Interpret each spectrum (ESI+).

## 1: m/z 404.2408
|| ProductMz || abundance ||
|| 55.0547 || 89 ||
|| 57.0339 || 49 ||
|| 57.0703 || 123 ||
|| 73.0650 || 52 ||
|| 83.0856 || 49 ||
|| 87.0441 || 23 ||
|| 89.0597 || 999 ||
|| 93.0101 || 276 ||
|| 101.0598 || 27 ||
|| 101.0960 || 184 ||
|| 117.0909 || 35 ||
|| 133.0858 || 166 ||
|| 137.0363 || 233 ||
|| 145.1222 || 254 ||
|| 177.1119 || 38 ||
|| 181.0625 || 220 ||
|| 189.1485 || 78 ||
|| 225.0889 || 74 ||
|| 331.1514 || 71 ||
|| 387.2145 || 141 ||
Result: Mass differences fit NH3 to 387.2145. By mass alone: 145.1222 C8H17O2+, 101.0960 C6H13O+, 89.0597 C4H9O2+, 73.0650 C4H9O+, 57.0703 C4H9+, 55.0547 C4H7+. Often a marker: 89.0597 (polyethylene glycol unit); isomers are possible. Observed at 4.3 min.

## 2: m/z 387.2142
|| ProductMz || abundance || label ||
|| 55.0547 || 81 || C4H7+ ||
|| 57.0339 || 51 || C3H5O+ ||
|| 57.0703 || 133 || C4H9+ ||
|| 73.0650 || 57 || C4H9O+ ||
|| 83.0856 || 49 || C6H11+ ||
|| 87.0441 || 23 ||  ||
|| 89.0597 || 999 || C4H9O2+ ||
|| 93.0102 || 268 ||  ||
|| 101.0598 || 26 ||  ||
|| 101.0961 || 164 || C6H13O+ ||
|| 117.0909 || 30 ||  ||
|| 133.0859 || 135 ||  ||
|| 137.0363 || 184 || C4H10O3P+ ||
|| 145.1223 || 131 || C8H17O2+ ||
|| 177.1119 || 28 ||  ||
|| 181.0625 || 127 || C6H14O4P+ ||
|| 189.1484 || 23 ||  ||
|| 225.0888 || 24 ||  ||
Result: Best ion formula, uncertain: C16H36O8P+. Observed at 4.3 min.
Chance of each structure for C16H35O8P [M+H]+: bis[2-(2-butoxyethoxy)ethyl] hydrogen phosphate, CCCCOCCOCCOP(=O)(O)OCCOCCOCCCC (0.20); CCCCOCCOCCOP(=O)(O)OCCCCOCCCCO (0.07); something else (0.73)

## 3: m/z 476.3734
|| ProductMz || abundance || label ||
|| 70.0642 || 22 ||  ||
|| 73.0273 || 52 ||  ||
|| 81.0684 || 27 ||  ||
|| 84.0793 || 53 ||  ||
|| 87.0425 || 43 ||  ||
|| 88.0741 || 93 ||  ||
|| 89.0582 || 268 ||  ||
|| 95.0837 || 24 ||  ||
|| 102.0658 || 24 ||  ||
|| 107.0839 || 23 ||  ||
|| 109.0995 || 22 ||  ||
|| 112.0738 || 241 ||  ||
|| 124.1101 || 32 ||  ||
|| 133.0840 || 137 ||  ||
|| 133.1004 || 24 ||  ||
|| 140.1049 || 61 ||  ||
|| 147.1148 || 20 ||  ||
|| 161.1304 || 24 ||  ||
|| 162.1276 || 68 || C11H16N+ ||
|| 177.1120 || 52 ||  ||
|| 299.2366 || 24 ||  ||
|| 347.1646 || 20 ||  ||
|| 447.3472 || 20 ||  ||
|| 458.3628 || 999 || C29H48NO3+ ||
|| 459.3661 || 146 ||  ||
|| 476.3734 || 415 || C29H50NO4+ precursor ||
Result: Composition C29H50NO4+; not identified further. Class: Steroids and steroid derivatives. A better scan would help confirm this. Observed at 4.4 min.

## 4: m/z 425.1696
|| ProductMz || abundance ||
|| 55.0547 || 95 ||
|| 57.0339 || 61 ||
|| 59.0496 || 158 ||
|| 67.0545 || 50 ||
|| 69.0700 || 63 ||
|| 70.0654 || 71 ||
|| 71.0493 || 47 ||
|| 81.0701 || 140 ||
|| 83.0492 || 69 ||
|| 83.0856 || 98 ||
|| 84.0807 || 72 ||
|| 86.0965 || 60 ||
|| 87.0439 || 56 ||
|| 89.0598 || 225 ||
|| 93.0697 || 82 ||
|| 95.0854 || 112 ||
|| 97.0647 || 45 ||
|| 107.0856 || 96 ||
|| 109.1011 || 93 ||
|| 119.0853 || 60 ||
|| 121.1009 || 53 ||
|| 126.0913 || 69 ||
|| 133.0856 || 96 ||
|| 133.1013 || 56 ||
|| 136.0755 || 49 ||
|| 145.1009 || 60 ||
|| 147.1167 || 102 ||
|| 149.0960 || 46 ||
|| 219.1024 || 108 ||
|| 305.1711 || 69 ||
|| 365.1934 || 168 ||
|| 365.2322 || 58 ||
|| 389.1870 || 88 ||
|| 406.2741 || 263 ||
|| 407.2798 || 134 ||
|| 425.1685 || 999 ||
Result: By mass alone: 149.0960 C10H13O+, 147.1167 C11H15+, 145.1009 C11H13+, 126.0913 C7H12NO+, 121.1009 C9H13+, 119.0853 C9H11+, 109.1011 C8H13+, 107.0856 C8H11+, 95.0854 C7H11+, 93.0697 C7H9+, 89.0598 C4H9O2+, 87.0439 C4H7O2+, 86.0965 C5H12N+, 84.0807 C5H10N+, 83.0856 C6H11+, 83.0492 C5H7O+, 81.0701 C6H9+, 71.0493 C4H7O+, 70.0654 C4H8N+, 69.0700 C5H9+, 67.0545 C5H7+, 59.0496 C3H7O+, 57.0339 C3H5O+, 55.0547 C4H7+. Often a marker: 89.0598 (polyethylene glycol unit), 86.0965 (leucine or isoleucine immonium), 84.0807 (lysine or pipecolate immonium); isomers are possible. Observed at 4.4 min.

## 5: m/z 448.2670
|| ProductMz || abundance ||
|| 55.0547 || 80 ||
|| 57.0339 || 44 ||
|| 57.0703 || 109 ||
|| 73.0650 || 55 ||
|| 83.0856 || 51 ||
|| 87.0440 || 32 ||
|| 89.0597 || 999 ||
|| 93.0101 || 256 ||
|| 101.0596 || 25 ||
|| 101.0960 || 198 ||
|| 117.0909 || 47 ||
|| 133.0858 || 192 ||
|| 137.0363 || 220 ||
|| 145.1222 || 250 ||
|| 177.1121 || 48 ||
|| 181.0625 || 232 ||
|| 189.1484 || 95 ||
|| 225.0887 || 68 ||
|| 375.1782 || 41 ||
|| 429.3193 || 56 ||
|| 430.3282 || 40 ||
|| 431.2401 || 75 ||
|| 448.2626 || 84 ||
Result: By mass alone: 145.1222 C8H17O2+, 101.0960 C6H13O+, 89.0597 C4H9O2+, 83.0856 C6H11+, 73.0650 C4H9O+, 57.0703 C4H9+, 55.0547 C4H7+. Often a marker: 89.0597 (polyethylene glycol unit); isomers are possible. Observed at 4.4 min.

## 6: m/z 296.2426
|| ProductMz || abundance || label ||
|| 55.0547 || 120 || C4H7+ ||
|| 57.0703 || 168 || C4H9+ ||
|| 67.0545 || 42 || C5H7+ ||
|| 69.0703 || 39 ||  ||
|| 71.0857 || 29 ||  ||
|| 73.0650 || 831 || C4H9O+ ||
|| 81.0699 || 61 || C6H9+ ||
|| 83.0856 || 91 || C6H11+ ||
|| 84.9596 || 45 ||  ||
|| 89.0597 || 918 || C4H9O2+ ||
|| 93.0699 || 43 || C7H9+ ||
|| 95.0855 || 60 || C7H11+ ||
|| 101.0960 || 230 || C6H13O+ ||
|| 105.0697 || 28 ||  ||
|| 107.0853 || 44 || C8H11+ ||
|| 109.1012 || 38 ||  ||
|| 117.0909 || 999 || C6H13O2+ ||
|| 121.1012 || 31 ||  ||
|| 133.0858 || 176 ||  ||
|| 135.1165 || 32 ||  ||
|| 145.1222 || 295 || C8H17O2+ ||
|| 161.1174 || 124 || C8H17O3+ ||
|| 177.1125 || 37 ||  ||
|| 181.1702 || 28 ||  ||
|| 189.1484 || 60 ||  ||
|| 195.1224 || 61 || C8H19O5+ ||
|| 204.9332 || 46 ||  ||
|| 214.9174 || 36 ||  ||
|| 223.1540 || 182 || C10H23O5+ ||
|| 232.9280 || 230 ||  ||
|| 250.9384 || 136 ||  ||
|| 273.1295 || 32 ||  ||
|| 277.2149 || 40 ||  ||
|| 279.2159 || 217 || C14H31O5+ ||
|| 291.1376 || 170 ||  ||
|| 296.2400 || 103 || C14H34NO5+ precursor ||
Result: Best ion formula, uncertain: C14H34NO5+. Observed at 4.4 min.

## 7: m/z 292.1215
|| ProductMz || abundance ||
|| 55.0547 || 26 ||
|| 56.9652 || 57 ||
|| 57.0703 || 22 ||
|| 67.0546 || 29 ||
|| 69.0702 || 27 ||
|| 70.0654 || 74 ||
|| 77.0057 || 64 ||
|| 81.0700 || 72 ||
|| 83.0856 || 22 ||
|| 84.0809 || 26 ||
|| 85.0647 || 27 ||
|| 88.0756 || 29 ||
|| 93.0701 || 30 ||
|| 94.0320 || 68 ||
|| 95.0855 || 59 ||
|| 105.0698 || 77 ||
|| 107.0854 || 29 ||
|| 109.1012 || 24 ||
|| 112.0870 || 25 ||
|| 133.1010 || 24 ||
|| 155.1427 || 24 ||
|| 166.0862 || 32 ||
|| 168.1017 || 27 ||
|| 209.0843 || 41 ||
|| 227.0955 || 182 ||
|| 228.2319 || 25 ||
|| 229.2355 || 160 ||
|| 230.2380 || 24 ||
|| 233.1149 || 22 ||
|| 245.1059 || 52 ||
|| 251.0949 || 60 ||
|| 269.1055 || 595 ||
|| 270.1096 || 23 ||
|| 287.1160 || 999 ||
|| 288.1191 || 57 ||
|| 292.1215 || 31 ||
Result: By mass alone: 105.0698 C8H9+, 95.0855 C7H11+, 81.0700 C6H9+, 70.0654 C4H8N+. Observed at 4.4 min.

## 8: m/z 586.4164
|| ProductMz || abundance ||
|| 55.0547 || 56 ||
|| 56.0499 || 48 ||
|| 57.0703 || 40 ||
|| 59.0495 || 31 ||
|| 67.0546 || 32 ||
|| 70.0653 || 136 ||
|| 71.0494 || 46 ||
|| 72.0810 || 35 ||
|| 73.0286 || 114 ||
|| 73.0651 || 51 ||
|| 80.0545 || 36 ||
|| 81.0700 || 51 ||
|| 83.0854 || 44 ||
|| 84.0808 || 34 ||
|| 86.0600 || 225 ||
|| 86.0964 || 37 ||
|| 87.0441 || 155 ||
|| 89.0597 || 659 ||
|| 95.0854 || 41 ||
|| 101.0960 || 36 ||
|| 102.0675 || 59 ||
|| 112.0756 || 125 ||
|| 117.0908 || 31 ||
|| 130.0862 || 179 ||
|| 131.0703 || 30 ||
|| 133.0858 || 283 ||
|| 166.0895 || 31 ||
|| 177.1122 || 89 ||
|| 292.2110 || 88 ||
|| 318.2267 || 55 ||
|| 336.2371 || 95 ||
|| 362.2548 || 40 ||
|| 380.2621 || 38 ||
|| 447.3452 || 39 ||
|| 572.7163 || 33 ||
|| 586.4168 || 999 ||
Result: Ranked ion formulas (unconfirmed): C28H60NO11+ (score 0.18, explains 100%). By mass alone: 130.0862 C6H12NO2+, 95.0854 C7H11+, 89.0597 C4H9O2+, 87.0441 C4H7O2+, 86.0964 C5H12N+, 86.0600 C4H8NO+, 84.0808 C5H10N+, 83.0854 C6H11+, 81.0700 C6H9+, 73.0651 C4H9O+, 73.0286 C3H5O2+, 72.0810 C4H10N+, 71.0494 C4H7O+, 70.0653 C4H8N+, 57.0703 C4H9+, 56.0499 C3H6N+, 55.0547 C4H7+. Often a marker: 89.0597 (polyethylene glycol unit), 70.0653 (proline immonium); isomers are possible. Observed at 4.4 min.

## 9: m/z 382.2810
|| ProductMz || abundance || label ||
|| 55.0547 || 131 || C4H7+ ||
|| 57.0341 || 90 || C3H5O+ ||
|| 57.0702 || 141 || C4H9+ ||
|| 59.0497 || 81 || C3H7O+ ||
|| 69.0702 || 93 || C5H9+ ||
|| 70.0654 || 108 ||  ||
|| 72.0811 || 98 ||  ||
|| 73.0288 || 89 || C3H5O2+ ||
|| 73.0650 || 239 || C4H9O+ ||
|| 81.0698 || 132 || C6H9+ ||
|| 83.0856 || 142 || C6H11+ ||
|| 85.0286 || 80 || C4H5O2+ ||
|| 86.0964 || 118 ||  ||
|| 89.0597 || 619 || C4H9O2+ ||
|| 95.0854 || 91 || C7H11+ ||
|| 97.0650 || 97 || C6H9O+ ||
|| 101.0600 || 77 || C5H9O2+ ||
|| 101.0960 || 114 || C6H13O+ ||
|| 109.1014 || 78 || C8H13+ ||
|| 113.0599 || 83 || C6H9O2+ ||
|| 115.0754 || 167 || C6H11O2+ ||
|| 126.0913 || 140 ||  ||
|| 133.0861 || 130 ||  ||
|| 145.1216 || 152 || C8H17O2+ ||
|| 159.1016 || 516 || C8H15O3+ ||
|| 168.1023 || 92 || C9H14NO2+ ||
|| 171.1380 || 82 || C10H19O2+ ||
|| 197.1541 || 85 || C12H21O2+ ||
|| 203.1270 || 98 || C10H19O4+ ||
|| 297.1731 || 349 ||  ||
|| 315.1851 || 72 ||  ||
|| 323.1523 || 332 ||  ||
|| 341.1634 || 999 ||  ||
|| 342.1674 || 104 ||  ||
|| 359.1740 || 769 ||  ||
|| 360.1767 || 88 ||  ||
Result: Best ion formula, uncertain: C18H40NO7+. A better scan would help confirm this. Observed at 4.5 min.

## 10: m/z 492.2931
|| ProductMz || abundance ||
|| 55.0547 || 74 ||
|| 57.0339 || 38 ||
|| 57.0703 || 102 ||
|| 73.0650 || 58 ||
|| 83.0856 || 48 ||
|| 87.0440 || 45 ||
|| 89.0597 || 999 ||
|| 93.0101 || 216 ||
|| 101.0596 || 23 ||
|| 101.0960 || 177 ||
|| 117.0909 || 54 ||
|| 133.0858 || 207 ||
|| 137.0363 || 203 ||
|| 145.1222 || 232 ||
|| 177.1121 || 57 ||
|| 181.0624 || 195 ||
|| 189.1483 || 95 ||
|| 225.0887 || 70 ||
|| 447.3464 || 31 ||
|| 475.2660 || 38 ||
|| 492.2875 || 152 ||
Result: Ranked ion formulas (unconfirmed): C25H43NNaO7+ (score 0.15, explains 90%). By mass alone: 89.0597 C4H9O2+, 73.0650 C4H9O+, 57.0703 C4H9+, 55.0547 C4H7+. Often a marker: 89.0597 (polyethylene glycol unit); isomers are possible. Observed at 4.5 min.

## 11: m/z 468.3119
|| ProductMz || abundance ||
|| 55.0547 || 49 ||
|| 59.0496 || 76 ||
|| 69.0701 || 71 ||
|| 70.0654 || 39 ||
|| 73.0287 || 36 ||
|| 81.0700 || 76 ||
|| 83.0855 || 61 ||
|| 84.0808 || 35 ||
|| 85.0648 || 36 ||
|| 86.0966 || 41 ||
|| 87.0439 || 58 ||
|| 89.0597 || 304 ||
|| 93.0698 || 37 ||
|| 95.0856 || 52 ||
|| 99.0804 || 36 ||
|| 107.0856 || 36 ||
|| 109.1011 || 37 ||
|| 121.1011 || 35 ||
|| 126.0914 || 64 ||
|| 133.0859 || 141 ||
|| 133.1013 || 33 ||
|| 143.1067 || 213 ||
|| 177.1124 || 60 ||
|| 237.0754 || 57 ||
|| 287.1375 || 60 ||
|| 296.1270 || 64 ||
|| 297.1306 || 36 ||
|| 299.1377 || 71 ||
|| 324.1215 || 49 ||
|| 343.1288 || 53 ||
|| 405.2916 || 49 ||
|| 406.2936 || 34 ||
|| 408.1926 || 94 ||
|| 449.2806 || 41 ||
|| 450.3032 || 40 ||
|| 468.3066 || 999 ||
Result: Mass differences fit H2O to 450.3032. By mass alone: 143.1067 C8H15O2+, 126.0914 C7H12NO+, 121.1011 C9H13+, 109.1011 C8H13+, 107.0856 C8H11+, 95.0856 C7H11+, 93.0698 C7H9+, 89.0597 C4H9O2+, 87.0439 C4H7O2+, 86.0966 C5H12N+, 85.0648 C5H9O+, 84.0808 C5H10N+, 83.0855 C6H11+, 81.0700 C6H9+, 73.0287 C3H5O2+, 70.0654 C4H8N+, 69.0701 C5H9+, 59.0496 C3H7O+, 55.0547 C4H7+. Often a marker: 89.0597 (polyethylene glycol unit); isomers are possible. Observed at 4.5 min.

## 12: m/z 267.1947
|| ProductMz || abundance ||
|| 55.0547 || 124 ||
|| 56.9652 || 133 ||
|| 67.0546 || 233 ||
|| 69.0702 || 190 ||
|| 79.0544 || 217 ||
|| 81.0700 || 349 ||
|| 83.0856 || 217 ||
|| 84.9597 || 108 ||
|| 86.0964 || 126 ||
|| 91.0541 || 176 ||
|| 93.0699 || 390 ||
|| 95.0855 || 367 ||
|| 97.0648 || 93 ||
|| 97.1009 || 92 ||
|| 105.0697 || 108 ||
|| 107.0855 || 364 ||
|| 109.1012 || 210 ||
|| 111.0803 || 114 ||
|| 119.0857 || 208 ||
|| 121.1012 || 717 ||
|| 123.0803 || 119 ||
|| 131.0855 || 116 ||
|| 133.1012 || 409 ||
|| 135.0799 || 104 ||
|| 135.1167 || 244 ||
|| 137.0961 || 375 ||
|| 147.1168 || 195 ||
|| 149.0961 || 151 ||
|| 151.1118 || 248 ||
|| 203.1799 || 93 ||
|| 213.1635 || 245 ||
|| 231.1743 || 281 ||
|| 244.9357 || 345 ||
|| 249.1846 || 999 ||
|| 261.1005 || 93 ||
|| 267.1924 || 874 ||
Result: Mass differences fit H2O to 249.1846, 2 H2O to 231.1743, 3 H2O to 213.1635. By mass alone: 151.1118 C10H15O+, 149.0961 C10H13O+, 147.1168 C11H15+, 137.0961 C9H13O+, 135.1167 C10H15+, 121.1012 C9H13+, 119.0857 C9H11+, 109.1012 C8H13+, 107.0855 C8H11+, 105.0697 C8H9+, 97.1009 C7H13+, 97.0648 C6H9O+, 95.0855 C7H11+, 93.0699 C7H9+, 91.0541 C7H7+, 86.0964 C5H12N+, 83.0856 C6H11+, 81.0700 C6H9+, 79.0544 C6H7+, 69.0702 C5H9+, 67.0546 C5H7+, 55.0547 C4H7+. Often a marker: 91.0541 (benzyl or tropylium); isomers are possible. Observed at 4.5 min.

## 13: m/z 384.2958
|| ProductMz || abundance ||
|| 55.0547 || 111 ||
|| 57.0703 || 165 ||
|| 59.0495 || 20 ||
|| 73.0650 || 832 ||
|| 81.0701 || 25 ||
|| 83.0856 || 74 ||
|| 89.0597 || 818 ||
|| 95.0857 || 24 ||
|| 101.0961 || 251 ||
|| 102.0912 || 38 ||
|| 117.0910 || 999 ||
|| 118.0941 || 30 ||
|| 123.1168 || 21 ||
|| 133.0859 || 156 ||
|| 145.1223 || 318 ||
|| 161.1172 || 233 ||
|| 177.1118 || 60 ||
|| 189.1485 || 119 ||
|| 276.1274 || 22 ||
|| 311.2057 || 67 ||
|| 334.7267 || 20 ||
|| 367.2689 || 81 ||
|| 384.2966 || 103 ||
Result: By mass alone: 161.1172 C8H17O3+, 145.1223 C8H17O2+, 117.0910 C6H13O2+, 101.0961 C6H13O+, 89.0597 C4H9O2+, 83.0856 C6H11+, 73.0650 C4H9O+, 57.0703 C4H9+, 55.0547 C4H7+. Often a marker: 89.0597 (polyethylene glycol unit); isomers are possible. Observed at 4.5 min.

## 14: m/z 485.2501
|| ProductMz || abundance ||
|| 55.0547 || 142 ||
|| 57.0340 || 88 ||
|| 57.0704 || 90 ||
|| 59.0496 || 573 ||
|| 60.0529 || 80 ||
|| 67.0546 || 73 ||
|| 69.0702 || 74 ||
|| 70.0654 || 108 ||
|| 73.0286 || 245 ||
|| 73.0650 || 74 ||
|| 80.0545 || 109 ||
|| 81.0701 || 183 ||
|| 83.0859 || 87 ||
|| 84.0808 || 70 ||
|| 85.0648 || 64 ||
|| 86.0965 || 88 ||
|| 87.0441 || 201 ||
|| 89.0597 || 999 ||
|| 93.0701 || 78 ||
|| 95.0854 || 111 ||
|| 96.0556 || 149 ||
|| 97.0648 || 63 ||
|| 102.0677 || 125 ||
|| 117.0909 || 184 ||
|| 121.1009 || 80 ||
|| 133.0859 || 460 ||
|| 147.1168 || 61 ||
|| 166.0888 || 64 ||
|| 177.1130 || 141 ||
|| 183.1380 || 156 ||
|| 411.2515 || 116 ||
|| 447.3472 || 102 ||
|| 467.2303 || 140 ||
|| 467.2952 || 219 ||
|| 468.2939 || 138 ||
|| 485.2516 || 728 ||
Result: Mass differences fit C2H2O3 to 411.2515. By mass alone: 147.1168 C11H15+, 121.1009 C9H13+, 97.0648 C6H9O+, 95.0854 C7H11+, 93.0701 C7H9+, 89.0597 C4H9O2+, 87.0441 C4H7O2+, 86.0965 C5H12N+, 85.0648 C5H9O+, 84.0808 C5H10N+, 83.0859 C6H11+, 81.0701 C6H9+, 73.0650 C4H9O+, 73.0286 C3H5O2+, 70.0654 C4H8N+, 69.0702 C5H9+, 67.0546 C5H7+, 59.0496 C3H7O+, 57.0704 C4H9+, 57.0340 C3H5O+, 55.0547 C4H7+. Often a marker: 89.0597 (polyethylene glycol unit); isomers are possible. Observed at 4.5 min.

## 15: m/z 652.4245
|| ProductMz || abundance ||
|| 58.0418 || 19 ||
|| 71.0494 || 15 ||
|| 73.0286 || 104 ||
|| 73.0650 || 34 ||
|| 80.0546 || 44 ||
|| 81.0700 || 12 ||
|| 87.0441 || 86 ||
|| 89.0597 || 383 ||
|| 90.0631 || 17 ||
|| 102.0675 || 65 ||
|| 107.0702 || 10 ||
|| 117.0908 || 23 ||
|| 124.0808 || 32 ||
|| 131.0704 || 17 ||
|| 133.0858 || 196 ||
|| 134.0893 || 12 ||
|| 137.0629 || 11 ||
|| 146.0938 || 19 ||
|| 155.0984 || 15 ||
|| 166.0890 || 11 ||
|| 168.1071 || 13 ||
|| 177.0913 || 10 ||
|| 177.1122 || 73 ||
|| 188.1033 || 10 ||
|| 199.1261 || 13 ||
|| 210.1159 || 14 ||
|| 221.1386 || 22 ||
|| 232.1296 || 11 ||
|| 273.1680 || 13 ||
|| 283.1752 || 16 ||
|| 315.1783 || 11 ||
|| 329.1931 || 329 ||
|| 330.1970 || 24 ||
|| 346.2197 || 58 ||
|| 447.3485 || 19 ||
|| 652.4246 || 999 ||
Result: By mass alone: 89.0597 C4H9O2+, 87.0441 C4H7O2+, 73.0650 C4H9O+, 73.0286 C3H5O2+. Often a marker: 89.0597 (polyethylene glycol unit); isomers are possible. Observed at 4.5 min.

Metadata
Sample origin: Homo sapiens
Acquired on: Q Exactive
Study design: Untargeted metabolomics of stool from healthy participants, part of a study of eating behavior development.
Material: stool
Extract: ethanol-water (9:1)
Clinical group: healthy
Method: C18 RP-UHPLC, Q Exactive, positive mode
Study: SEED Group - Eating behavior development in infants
